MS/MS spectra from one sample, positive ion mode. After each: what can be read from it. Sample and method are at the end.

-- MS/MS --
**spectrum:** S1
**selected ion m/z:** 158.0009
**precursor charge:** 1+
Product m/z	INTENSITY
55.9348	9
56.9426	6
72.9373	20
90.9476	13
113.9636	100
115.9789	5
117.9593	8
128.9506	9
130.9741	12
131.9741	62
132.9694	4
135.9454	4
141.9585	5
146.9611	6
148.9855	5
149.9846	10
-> Likely inorganic or metal-containing ion. Confidence 0.80. Observed at 12.1 min.

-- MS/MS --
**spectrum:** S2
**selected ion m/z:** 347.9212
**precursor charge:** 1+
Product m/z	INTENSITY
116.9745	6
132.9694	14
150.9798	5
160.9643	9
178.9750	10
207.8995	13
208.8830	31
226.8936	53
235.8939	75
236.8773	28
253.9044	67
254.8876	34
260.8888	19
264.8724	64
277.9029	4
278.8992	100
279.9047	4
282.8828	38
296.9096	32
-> Likely inorganic or metal-containing ion. Confidence 0.80. Observed at 12.1 min.

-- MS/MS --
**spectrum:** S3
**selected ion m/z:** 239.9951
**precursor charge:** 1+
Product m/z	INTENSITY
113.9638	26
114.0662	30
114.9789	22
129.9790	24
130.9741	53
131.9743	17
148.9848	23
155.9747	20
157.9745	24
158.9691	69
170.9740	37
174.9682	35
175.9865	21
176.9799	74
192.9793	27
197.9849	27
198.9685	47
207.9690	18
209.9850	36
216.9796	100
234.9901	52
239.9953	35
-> Likely inorganic or metal-containing ion. Confidence 0.80. Observed at 12.1 min.

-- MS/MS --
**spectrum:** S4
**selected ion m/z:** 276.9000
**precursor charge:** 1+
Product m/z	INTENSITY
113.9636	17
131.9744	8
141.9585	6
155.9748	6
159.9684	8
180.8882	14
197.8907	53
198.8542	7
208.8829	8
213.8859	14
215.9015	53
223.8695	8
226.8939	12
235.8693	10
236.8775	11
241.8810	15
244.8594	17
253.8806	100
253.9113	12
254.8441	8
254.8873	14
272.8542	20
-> Likely inorganic or metal-containing ion. Confidence 0.80. Observed at 12.1 min.

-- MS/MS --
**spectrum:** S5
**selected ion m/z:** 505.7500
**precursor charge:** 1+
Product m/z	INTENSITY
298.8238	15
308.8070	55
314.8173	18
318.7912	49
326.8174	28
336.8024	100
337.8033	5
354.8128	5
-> Likely inorganic or metal-containing ion. Confidence 0.80. Observed at 12.1 min.

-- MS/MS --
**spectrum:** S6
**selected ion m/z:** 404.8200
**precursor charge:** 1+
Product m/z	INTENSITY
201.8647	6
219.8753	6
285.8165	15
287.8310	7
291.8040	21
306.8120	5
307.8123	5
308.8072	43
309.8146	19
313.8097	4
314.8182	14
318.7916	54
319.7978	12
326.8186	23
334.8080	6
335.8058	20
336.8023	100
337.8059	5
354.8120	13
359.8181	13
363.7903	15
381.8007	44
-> Likely inorganic or metal-containing ion. Confidence 0.80. Observed at 12.2 min.

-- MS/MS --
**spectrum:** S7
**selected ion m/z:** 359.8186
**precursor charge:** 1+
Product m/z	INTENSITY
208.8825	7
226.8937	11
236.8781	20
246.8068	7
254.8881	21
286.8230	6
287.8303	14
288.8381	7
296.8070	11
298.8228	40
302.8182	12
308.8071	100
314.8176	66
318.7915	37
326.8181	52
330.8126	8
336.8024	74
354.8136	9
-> Likely inorganic or metal-containing ion. Confidence 0.80. Observed at 12.2 min.

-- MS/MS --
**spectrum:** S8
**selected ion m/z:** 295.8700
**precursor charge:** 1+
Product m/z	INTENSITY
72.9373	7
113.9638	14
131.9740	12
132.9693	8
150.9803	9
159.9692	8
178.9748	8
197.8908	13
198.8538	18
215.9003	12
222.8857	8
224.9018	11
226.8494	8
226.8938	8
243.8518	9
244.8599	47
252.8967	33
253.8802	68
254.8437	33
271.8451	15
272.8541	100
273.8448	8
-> Likely inorganic or metal-containing ion. Confidence 0.80. Observed at 12.2 min.

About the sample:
MS platform: Q Exactive
Preparation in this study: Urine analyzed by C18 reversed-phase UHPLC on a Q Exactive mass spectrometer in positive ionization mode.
Method: C18 RP-UHPLC positive mode, Q Exactive
Run type: standard
Material: standard mix
Data set: SEED Grants - - Urine
